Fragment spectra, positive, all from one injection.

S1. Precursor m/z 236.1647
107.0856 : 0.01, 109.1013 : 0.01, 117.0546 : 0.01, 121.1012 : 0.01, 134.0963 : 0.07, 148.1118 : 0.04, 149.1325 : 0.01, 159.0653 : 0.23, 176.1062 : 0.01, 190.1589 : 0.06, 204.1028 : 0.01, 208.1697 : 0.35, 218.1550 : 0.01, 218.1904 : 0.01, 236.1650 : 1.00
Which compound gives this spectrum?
Low-mass fragments fit 148.1118 C10H14N+, 134.0963 C9H12N+. No formula scored well. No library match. Observed at 7.3 min.

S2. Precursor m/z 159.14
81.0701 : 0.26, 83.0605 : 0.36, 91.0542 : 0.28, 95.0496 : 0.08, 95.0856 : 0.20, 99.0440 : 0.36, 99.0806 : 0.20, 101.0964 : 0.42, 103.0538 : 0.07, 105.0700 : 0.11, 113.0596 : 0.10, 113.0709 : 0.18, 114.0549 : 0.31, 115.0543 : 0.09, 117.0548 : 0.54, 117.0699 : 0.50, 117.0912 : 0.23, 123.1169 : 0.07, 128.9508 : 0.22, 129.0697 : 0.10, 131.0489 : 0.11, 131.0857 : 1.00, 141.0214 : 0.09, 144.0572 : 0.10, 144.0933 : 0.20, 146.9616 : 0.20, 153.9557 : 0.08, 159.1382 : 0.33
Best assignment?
Low-mass fragments fit 117.0912 C6H13O2+, 101.0964 C6H13O+, 99.0806 C6H11O+. No formula scored well. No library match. Observed at 5.6 min.

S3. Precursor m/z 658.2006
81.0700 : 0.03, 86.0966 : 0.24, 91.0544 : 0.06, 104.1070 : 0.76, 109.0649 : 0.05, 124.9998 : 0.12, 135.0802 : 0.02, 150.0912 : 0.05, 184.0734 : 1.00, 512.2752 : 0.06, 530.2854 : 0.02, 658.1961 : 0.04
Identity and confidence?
Low-mass fragments fit 150.0912 C9H12NO+, 109.0649 C7H9O+, 104.1070 C5H14NO+, 91.0544 C7H7+, 86.0966 C5H12N+. Possible markers: 104.1070 (choline). No formula scored well. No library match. Observed at 8.4 min.

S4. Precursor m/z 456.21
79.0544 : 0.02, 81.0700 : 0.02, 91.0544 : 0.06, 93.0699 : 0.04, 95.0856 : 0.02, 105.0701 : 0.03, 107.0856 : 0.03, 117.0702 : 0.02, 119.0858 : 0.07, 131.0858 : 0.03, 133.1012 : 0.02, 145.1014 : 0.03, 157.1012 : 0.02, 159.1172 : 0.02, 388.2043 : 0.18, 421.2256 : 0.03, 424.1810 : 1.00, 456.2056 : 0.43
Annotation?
Low-mass fragments fit 119.0858 C9H11+, 91.0544 C7H7+. No formula scored well. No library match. Observed at 8.5 min.

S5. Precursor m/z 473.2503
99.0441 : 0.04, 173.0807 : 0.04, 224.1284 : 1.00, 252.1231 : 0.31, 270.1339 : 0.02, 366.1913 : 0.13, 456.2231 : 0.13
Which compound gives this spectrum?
No formula scored well. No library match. Observed at 8.0 min.

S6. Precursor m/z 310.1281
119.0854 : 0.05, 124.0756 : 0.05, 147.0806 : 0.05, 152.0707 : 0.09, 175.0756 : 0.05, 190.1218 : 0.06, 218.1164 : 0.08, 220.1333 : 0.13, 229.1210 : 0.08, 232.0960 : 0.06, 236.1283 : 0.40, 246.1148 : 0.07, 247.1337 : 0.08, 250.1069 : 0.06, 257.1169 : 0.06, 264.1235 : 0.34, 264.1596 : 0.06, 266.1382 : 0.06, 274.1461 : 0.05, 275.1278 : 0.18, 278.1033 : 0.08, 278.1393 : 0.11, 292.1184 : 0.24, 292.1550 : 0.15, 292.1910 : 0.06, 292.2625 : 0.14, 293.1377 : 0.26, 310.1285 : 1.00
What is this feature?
Low-mass fragments fit 152.0707 C8H10NO2+, 124.0756 C7H10NO+, 119.0854 C9H11+. No formula scored well. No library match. Observed at 5.2 min.

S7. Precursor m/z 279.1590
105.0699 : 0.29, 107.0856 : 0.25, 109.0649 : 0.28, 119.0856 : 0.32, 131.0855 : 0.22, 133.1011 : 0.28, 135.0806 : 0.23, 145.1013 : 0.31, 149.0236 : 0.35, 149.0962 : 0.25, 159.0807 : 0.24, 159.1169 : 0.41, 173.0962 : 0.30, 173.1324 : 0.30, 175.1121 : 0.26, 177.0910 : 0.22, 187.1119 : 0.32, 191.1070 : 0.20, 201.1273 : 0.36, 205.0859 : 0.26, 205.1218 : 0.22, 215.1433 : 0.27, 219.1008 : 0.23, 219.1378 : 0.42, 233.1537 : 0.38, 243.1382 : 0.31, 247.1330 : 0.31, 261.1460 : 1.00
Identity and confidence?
Low-mass fragments fit 173.1324 C13H17+, 159.1169 C12H15+, 149.0962 C10H13O+, 145.1013 C11H13+, 135.0806 C9H11O+, 133.1011 C10H13+, 131.0855 C10H11+, 119.0856 C9H11+, 109.0649 C7H9O+, 107.0856 C8H11+, 105.0699 C8H9+. No formula scored well. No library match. Observed at 7.7 min.

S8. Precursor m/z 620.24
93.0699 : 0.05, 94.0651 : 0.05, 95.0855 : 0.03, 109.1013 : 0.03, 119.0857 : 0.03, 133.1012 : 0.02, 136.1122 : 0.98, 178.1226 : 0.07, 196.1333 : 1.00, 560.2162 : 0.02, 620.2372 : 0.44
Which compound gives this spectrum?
Low-mass fragments fit 136.1122 C9H14N+, 94.0651 C6H8N+, 93.0699 C7H9+. No formula scored well. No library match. Observed at 8.1 min.

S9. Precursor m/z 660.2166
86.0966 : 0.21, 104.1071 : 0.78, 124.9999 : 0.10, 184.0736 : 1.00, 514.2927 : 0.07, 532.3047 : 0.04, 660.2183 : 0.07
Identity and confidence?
Low-mass fragments fit 104.1071 C5H14NO+, 86.0966 C5H12N+. Possible markers: 104.1071 (choline). No formula scored well. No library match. Observed at 8.6 min.

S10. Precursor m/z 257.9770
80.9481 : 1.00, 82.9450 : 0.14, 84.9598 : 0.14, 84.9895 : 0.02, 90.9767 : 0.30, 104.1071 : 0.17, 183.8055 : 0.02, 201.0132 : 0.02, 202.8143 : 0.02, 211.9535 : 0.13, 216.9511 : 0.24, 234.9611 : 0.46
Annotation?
Reads as inorganic or metal-containing ion. Observed at 0.6 min.

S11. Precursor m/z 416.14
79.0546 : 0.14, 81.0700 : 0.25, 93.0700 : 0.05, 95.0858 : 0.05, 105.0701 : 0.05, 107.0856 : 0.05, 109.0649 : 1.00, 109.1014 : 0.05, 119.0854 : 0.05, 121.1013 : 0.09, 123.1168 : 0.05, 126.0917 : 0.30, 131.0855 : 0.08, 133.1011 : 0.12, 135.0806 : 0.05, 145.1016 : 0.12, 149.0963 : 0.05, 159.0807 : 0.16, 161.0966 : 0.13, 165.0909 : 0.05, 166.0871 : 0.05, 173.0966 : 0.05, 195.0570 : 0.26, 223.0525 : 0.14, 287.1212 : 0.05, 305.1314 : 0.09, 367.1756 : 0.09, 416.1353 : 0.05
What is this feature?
Low-mass fragments fit 166.0871 C9H12NO2+, 149.0963 C10H13O+, 145.1016 C11H13+, 133.1011 C10H13+, 131.0855 C10H11+, 126.0917 C7H12NO+, 121.1013 C9H13+, 119.0854 C9H11+, 109.0649 C7H9O+, 107.0856 C8H11+, 105.0701 C8H9+, 81.0700 C6H9+, 79.0546 C6H7+. No formula scored well. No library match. Observed at 8.9 min.

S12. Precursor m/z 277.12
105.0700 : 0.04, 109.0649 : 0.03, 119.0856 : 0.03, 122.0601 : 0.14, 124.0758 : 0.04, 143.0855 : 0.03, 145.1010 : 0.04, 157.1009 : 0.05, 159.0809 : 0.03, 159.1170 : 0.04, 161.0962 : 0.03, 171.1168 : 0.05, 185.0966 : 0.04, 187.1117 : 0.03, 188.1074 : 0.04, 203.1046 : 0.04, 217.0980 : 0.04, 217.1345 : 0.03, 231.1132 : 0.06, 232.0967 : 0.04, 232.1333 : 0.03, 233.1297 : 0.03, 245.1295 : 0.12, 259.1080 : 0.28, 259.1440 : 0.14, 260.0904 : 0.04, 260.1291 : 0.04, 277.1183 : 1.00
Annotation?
Low-mass fragments fit 171.1168 C13H15+, 159.1170 C12H15+, 157.1009 C12H13+, 145.1010 C11H13+, 143.0855 C11H11+, 124.0758 C7H10NO+, 122.0601 C7H8NO+, 119.0856 C9H11+, 109.0649 C7H9O+, 105.0700 C8H9+. No formula scored well. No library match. Observed at 3.5 min.

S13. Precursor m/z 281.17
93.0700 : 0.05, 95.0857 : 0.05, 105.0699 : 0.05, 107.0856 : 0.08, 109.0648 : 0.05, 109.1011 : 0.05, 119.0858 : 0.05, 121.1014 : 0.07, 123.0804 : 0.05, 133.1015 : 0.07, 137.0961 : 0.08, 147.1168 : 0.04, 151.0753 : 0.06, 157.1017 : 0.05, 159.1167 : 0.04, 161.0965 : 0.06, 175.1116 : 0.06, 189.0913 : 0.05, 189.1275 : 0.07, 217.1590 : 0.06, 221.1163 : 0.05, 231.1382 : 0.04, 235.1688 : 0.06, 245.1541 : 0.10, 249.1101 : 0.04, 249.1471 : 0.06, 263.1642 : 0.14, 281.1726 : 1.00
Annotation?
Low-mass fragments fit 159.1167 C12H15+, 147.1168 C11H15+, 137.0961 C9H13O+, 133.1015 C10H13+, 123.0804 C8H11O+, 121.1014 C9H13+, 119.0858 C9H11+, 109.1011 C8H13+, 109.0648 C7H9O+, 107.0856 C8H11+, 105.0699 C8H9+, 95.0857 C7H11+, 93.0700 C7H9+. No formula scored well. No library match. Observed at 8.3 min.

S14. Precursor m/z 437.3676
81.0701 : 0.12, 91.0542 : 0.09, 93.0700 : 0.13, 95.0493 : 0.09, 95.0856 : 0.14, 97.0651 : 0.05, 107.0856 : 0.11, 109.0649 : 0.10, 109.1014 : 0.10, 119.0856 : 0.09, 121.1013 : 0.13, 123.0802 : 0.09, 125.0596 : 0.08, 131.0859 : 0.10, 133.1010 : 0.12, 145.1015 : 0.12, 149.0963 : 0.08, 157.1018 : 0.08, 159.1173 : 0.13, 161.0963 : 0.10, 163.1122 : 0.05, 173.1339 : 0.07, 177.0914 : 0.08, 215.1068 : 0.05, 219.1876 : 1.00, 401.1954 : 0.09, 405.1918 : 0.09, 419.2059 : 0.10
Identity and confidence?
Possibly a dimer of the ion at 219.1876. Low-mass fragments fit 163.1122 C11H15O+, 159.1173 C12H15+, 157.1018 C12H13+, 149.0963 C10H13O+, 145.1015 C11H13+, 133.1010 C10H13+, 131.0859 C10H11+, 125.0596 C7H9O2+, 121.1013 C9H13+, 119.0856 C9H11+, 109.1014 C8H13+, 109.0649 C7H9O+, 107.0856 C8H11+, 97.0651 C6H9O+, 95.0856 C7H11+, 95.0493 C6H7O+, 93.0700 C7H9+, 91.0542 C7H7+, 81.0701 C6H9+. No formula scored well. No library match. Observed at 8.5 min.

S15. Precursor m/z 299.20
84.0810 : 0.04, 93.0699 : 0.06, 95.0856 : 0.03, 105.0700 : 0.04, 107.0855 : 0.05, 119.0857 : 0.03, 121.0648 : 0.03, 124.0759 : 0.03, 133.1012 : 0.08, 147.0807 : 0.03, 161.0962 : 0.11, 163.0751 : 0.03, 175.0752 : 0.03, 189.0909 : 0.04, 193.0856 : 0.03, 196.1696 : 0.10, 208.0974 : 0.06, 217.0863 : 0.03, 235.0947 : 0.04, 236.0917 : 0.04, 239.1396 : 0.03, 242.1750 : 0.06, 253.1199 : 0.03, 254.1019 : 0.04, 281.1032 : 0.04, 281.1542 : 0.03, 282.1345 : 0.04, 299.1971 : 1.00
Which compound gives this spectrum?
Low-mass fragments fit 133.1012 C10H13+, 121.0648 C8H9O+, 119.0857 C9H11+, 107.0855 C8H11+, 105.0700 C8H9+, 95.0856 C7H11+, 93.0699 C7H9+, 84.0810 C5H10N+. Possible markers: 84.0810 (lysine or pipecolate immonium). No formula scored well. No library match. Observed at 3.3 min.

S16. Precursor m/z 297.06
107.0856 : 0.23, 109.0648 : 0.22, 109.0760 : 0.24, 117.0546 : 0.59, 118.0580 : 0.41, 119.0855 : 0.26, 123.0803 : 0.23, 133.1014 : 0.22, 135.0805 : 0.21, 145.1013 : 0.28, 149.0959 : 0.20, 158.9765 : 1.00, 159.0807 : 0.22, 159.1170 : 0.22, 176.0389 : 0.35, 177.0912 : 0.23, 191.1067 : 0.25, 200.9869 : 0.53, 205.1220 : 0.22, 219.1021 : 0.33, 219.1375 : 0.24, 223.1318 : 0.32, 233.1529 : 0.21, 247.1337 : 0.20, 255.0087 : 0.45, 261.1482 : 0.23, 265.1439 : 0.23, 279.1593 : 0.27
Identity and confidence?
Low-mass fragments fit 135.0805 C9H11O+, 123.0803 C8H11O+, 117.0546 C5H9O3+, 109.0648 C7H9O+, 107.0856 C8H11+. No formula scored well. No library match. Observed at 7.2 min.

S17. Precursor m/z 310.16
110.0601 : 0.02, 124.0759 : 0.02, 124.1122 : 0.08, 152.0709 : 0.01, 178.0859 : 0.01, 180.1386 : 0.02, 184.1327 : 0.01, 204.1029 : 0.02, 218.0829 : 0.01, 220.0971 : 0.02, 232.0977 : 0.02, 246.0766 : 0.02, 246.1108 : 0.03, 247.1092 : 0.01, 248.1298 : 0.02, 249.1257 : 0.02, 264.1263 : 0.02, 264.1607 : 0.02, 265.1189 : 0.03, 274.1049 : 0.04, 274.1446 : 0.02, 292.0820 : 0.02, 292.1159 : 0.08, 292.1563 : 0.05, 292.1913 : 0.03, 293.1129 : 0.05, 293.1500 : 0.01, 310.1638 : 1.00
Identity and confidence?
Low-mass fragments fit 152.0709 C8H10NO2+, 124.1122 C8H14N+, 124.0759 C7H10NO+, 110.0601 C6H8NO+. No formula scored well. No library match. Observed at 2.3 min.

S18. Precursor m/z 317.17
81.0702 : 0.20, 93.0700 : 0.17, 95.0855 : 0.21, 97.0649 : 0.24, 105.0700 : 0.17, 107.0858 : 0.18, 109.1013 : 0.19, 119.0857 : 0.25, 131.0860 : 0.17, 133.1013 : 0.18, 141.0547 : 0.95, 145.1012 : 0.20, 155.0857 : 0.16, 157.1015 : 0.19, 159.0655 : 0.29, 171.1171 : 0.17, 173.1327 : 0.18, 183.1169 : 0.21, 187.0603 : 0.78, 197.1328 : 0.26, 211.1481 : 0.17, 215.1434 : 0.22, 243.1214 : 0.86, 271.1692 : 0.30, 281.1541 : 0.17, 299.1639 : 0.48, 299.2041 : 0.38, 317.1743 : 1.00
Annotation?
Low-mass fragments fit 173.1327 C13H17+, 171.1171 C13H15+, 159.0655 C7H11O4+, 157.1015 C12H13+, 155.0857 C12H11+, 145.1012 C11H13+, 141.0547 C7H9O3+, 133.1013 C10H13+, 131.0860 C10H11+, 119.0857 C9H11+, 109.1013 C8H13+, 107.0858 C8H11+, 105.0700 C8H9+, 97.0649 C6H9O+, 95.0855 C7H11+, 93.0700 C7H9+, 81.0702 C6H9+. No formula scored well. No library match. Observed at 7.8 min.

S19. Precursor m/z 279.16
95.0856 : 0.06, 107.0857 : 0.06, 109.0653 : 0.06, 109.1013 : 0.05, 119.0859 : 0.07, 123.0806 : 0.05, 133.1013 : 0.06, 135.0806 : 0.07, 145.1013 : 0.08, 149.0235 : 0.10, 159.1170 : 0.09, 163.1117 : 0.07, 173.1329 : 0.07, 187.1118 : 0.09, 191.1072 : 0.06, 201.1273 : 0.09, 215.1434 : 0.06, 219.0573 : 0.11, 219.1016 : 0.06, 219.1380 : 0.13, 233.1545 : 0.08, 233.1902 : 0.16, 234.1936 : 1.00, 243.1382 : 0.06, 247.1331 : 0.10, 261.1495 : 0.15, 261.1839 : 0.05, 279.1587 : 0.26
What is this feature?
Low-mass fragments fit 173.1329 C13H17+, 163.1117 C11H15O+, 159.1170 C12H15+, 145.1013 C11H13+, 135.0806 C9H11O+, 133.1013 C10H13+, 123.0806 C8H11O+, 119.0859 C9H11+, 109.1013 C8H13+, 109.0653 C7H9O+, 107.0857 C8H11+, 95.0856 C7H11+. No formula scored well. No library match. Observed at 8.4 min.

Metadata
Source given for the study: environmental samples
Instrument: Q Exactive
This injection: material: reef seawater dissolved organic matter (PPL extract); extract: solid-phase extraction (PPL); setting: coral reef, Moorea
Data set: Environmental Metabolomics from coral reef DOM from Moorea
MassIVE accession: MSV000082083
